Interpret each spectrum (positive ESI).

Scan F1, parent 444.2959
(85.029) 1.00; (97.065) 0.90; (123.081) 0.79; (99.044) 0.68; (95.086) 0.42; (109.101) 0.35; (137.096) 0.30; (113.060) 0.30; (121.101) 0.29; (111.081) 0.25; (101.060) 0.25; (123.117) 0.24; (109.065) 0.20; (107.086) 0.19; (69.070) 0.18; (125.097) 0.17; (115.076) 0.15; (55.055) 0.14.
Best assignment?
Ion C23H42NO7+, likely [M+NH4]+ of C23H38O7; structure open. RT = 4.6 min.
Peak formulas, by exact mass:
  55.055 = C4H7+
  69.070 = C5H9+
  85.029 = C4H5O2+
  95.086 = C7H11+
  97.065 = C6H9O+
  99.044 = C5H7O2+
  101.060 = C5H9O2+
  107.086 = C8H11+
  109.065 = C7H9O+
  109.101 = C8H13+
  111.081 = C7H11O+
  113.060 = C6H9O2+
  115.076 = C6H11O2+
  123.117 = C9H15+
  125.097 = C8H13O+
  137.096 = C9H13O+

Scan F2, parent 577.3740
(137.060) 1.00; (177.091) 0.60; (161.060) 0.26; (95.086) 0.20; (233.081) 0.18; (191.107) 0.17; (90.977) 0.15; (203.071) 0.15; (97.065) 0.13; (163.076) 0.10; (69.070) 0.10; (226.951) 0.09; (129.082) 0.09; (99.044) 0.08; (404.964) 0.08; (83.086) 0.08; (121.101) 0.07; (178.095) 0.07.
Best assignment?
Best ion formula, uncertain: C33H53O8+. RT = 5.7 min.
Peak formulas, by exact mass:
  69.070 = C5H9+
  83.086 = C6H11+
  95.086 = C7H11+
  97.065 = C6H9O+
  99.044 = C5H7O2+
  137.060 = C8H9O2+
  161.060 = C10H9O2+
  163.076 = C10H11O2+
  177.091 = C11H13O2+
  191.107 = C12H15O2+
  203.071 = C12H11O3+
  233.081 = C13H13O4+

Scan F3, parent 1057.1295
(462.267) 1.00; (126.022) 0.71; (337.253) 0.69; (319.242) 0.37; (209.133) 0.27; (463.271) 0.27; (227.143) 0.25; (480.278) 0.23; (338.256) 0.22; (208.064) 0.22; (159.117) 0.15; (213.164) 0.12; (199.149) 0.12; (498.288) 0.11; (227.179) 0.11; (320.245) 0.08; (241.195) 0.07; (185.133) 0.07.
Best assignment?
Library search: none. No formula scored well. Small ions: 159.117 C12H15+. RT = 3.6 min

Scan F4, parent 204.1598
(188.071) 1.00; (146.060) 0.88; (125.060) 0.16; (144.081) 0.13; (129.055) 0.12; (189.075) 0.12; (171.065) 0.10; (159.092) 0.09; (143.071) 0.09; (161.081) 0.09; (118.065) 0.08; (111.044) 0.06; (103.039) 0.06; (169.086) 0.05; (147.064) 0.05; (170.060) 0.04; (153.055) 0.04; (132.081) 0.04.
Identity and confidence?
Best ion formula, uncertain: C10H22NO3+. This spectrum alone may not be enough to confirm it. Much of the strong signal is not assigned to this ion. RT = 1.0 min

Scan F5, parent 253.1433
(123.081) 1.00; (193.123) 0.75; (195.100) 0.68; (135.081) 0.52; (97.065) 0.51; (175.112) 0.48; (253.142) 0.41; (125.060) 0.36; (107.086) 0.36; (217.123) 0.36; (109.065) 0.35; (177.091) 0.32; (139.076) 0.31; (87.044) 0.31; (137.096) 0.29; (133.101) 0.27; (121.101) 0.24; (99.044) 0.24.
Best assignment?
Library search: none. No formula scored well. Losses from the precursor: 2 H2O to 217.123, C2H4O2 to 193.123, C6H10O4 to 107.086. Small ions: 137.096 C9H13O+, 135.081 C9H11O+, 133.101 C10H13+, 125.060 C7H9O2+, 109.065 C7H9O+, 107.086 C8H11+, 99.044 C5H7O2+, 97.065 C6H9O+, 87.044 C4H7O2+. RT = 2.5 min

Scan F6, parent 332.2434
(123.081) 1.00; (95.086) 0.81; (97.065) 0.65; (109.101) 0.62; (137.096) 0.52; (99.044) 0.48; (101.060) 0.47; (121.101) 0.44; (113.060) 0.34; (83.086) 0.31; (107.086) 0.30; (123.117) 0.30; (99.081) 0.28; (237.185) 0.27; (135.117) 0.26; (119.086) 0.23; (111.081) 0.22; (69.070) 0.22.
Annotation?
Best ion formula, uncertain: C17H34NO5+. This ion alone may not settle the call. RT = 4.4 min.
Peak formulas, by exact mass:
  69.070 = C5H9+
  83.086 = C6H11+
  95.086 = C7H11+
  97.065 = C6H9O+
  99.044 = C5H7O2+
  99.081 = C6H11O+
  101.060 = C5H9O2+
  107.086 = C8H11+
  109.101 = C8H13+
  111.081 = C7H11O+
  113.060 = C6H9O2+
  119.086 = C9H11+
  123.117 = C9H15+
  135.117 = C10H15+
  137.096 = C9H13O+
  237.185 = C15H25O2+ (loss of C2H9NO3)

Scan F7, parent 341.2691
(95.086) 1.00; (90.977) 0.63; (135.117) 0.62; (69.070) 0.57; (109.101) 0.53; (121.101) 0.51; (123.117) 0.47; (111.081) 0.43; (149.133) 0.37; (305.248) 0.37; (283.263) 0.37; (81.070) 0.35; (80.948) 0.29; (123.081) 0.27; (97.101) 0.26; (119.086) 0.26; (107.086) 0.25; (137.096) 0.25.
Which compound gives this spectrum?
Ion C20H37O4+, likely [M+H]+ of C20H36O4; structure open. RT = 5.5 min.
Peak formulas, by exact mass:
  69.070 = C5H9+
  81.070 = C6H9+
  95.086 = C7H11+
  97.101 = C7H13+
  107.086 = C8H11+
  109.101 = C8H13+
  111.081 = C7H11O+
  119.086 = C9H11+
  123.117 = C9H15+
  135.117 = C10H15+
  137.096 = C9H13O+
  149.133 = C11H17+
  283.263 = C18H35O2+ (loss of C2H2O2)
  305.248 = C20H33O2+ (loss of 2 H2O)

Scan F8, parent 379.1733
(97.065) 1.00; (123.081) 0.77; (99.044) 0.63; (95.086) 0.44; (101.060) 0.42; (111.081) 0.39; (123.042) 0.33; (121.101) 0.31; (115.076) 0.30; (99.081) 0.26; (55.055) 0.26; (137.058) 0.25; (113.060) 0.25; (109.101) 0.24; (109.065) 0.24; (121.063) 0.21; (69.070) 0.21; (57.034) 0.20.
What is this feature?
Best ion formula, uncertain: C18H28NaO7+. RT = 4.3 min.
Peak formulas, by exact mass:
  55.055 = C4H7+
  57.034 = C3H5O+
  69.070 = C5H9+
  95.086 = C7H11+
  97.065 = C6H9O+
  99.044 = C5H7O2+
  99.081 = C6H11O+
  101.060 = C5H9O2+
  109.065 = C7H9O+
  109.101 = C8H13+
  111.081 = C7H11O+
  113.060 = C6H9O2+
  115.076 = C6H11O2+
  121.063 = C6H10NaO+
  123.042 = C5H8NaO2+
  137.058 = C6H10NaO2+

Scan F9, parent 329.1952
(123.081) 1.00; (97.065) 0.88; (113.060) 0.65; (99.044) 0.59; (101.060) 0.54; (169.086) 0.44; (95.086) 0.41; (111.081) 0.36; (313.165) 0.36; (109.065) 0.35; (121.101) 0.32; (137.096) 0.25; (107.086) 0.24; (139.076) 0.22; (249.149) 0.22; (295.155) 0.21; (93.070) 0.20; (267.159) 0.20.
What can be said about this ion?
Best ion formula, uncertain: C17H29O6+. This spectrum alone may not be enough to confirm it. RT = 3.4 min.
Peak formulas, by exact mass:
  93.070 = C7H9+
  95.086 = C7H11+
  97.065 = C6H9O+
  99.044 = C5H7O2+
  101.060 = C5H9O2+
  107.086 = C8H11+
  109.065 = C7H9O+
  111.081 = C7H11O+
  113.060 = C6H9O2+
  137.096 = C9H13O+
  139.076 = C8H11O2+
  169.086 = C9H13O3+
  249.149 = C15H21O3+ (loss of C2H8O3)
  267.159 = C15H23O4+ (loss of C2H6O2)
  295.155 = C16H23O5+ (loss of CH6O)
  313.165 = C16H25O6+ (loss of CH4)

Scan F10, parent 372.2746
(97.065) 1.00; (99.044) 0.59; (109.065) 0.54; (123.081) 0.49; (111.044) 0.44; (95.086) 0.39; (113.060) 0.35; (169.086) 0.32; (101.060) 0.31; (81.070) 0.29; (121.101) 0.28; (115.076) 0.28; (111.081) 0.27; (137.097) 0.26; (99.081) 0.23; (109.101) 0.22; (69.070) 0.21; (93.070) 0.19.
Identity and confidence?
Ion C20H38NO5+, likely [M+NH4]+ of C20H34O5; structure open. RT = 4.4 min.
Peak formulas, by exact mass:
  69.070 = C5H9+
  81.070 = C6H9+
  93.070 = C7H9+
  95.086 = C7H11+
  97.065 = C6H9O+
  99.044 = C5H7O2+
  99.081 = C6H11O+
  101.060 = C5H9O2+
  109.065 = C7H9O+
  109.101 = C8H13+
  111.044 = C6H7O2+
  111.081 = C7H11O+
  113.060 = C6H9O2+
  115.076 = C6H11O2+
  137.097 = C9H13O+
  169.086 = C9H13O3+

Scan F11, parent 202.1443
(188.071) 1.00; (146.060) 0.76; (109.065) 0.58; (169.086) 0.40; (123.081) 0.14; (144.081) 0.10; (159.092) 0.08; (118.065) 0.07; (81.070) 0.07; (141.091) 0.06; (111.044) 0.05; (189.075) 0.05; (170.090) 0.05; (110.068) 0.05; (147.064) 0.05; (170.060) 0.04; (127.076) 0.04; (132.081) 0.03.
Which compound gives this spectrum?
Best ion formula, uncertain: C10H20NO3+. Much of the strong signal is not assigned to this ion. RT = 1.3 min

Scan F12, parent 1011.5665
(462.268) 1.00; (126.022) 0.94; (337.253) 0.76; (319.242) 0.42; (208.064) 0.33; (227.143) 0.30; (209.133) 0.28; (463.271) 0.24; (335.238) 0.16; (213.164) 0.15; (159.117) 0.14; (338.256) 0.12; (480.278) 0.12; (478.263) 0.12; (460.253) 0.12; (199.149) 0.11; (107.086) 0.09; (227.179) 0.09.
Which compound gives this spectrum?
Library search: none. No formula scored well. Small ions: 159.117 C12H15+, 107.086 C8H11+. RT = 3.5 min

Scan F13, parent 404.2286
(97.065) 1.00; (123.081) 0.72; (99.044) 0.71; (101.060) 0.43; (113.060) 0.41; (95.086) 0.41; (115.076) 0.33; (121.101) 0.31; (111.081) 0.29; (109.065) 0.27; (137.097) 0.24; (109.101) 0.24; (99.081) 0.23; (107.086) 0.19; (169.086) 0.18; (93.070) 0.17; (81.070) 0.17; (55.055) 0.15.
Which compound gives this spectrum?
Ion C19H34NO8+, likely [M+NH4]+ of C19H30O8; structure open. RT = 3.8 min.
Peak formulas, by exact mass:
  55.055 = C4H7+
  81.070 = C6H9+
  93.070 = C7H9+
  95.086 = C7H11+
  97.065 = C6H9O+
  99.044 = C5H7O2+
  99.081 = C6H11O+
  101.060 = C5H9O2+
  107.086 = C8H11+
  109.065 = C7H9O+
  109.101 = C8H13+
  111.081 = C7H11O+
  113.060 = C6H9O2+
  115.076 = C6H11O2+
  137.097 = C9H13O+
  169.086 = C9H13O3+

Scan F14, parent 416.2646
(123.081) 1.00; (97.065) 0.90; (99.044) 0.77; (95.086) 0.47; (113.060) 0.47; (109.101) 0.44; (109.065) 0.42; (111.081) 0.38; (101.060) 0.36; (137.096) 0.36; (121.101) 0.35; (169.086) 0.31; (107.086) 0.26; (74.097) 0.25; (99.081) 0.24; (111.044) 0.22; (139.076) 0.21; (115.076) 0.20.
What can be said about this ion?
Best ion formula, uncertain: C21H38NO7+. RT = 4.1 min.
Peak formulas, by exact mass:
  95.086 = C7H11+
  97.065 = C6H9O+
  99.044 = C5H7O2+
  99.081 = C6H11O+
  101.060 = C5H9O2+
  107.086 = C8H11+
  109.065 = C7H9O+
  109.101 = C8H13+
  111.044 = C6H7O2+
  111.081 = C7H11O+
  113.060 = C6H9O2+
  115.076 = C6H11O2+
  137.096 = C9H13O+
  139.076 = C8H11O2+
  169.086 = C9H13O3+

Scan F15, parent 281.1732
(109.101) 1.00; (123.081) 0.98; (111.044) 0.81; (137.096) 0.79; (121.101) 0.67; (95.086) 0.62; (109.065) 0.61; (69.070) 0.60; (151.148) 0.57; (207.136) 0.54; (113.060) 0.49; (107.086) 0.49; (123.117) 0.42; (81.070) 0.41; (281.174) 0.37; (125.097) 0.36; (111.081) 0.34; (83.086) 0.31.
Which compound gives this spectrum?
Best ion formula, uncertain: C14H26NaO4+. This spectrum alone may not be enough to confirm it. RT = 4.1 min.
Peak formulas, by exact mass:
  69.070 = C5H9+
  81.070 = C6H9+
  83.086 = C6H11+
  95.086 = C7H11+
  107.086 = C8H11+
  109.065 = C7H9O+
  109.101 = C8H13+
  111.044 = C6H7O2+
  111.081 = C7H11O+
  113.060 = C6H9O2+
  123.117 = C9H15+
  125.097 = C8H13O+
  137.096 = C9H13O+
  151.148 = C11H19+
  207.136 = C11H20NaO2+ (loss of C3H6O2)
  281.174 = C14H26NaO4+ (precursor)

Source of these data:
Sample origin: Mus musculus
Mass spectrometer: Q Exactive
Study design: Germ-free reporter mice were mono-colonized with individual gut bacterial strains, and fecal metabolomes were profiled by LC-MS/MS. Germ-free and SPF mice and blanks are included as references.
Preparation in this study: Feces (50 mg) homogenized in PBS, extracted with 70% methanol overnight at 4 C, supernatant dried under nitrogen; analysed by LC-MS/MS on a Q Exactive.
Treatment: mono-colonized with Prevotella copri
Material: feces
Data set: Mono-Colonized GF Reporter Mice
MassIVE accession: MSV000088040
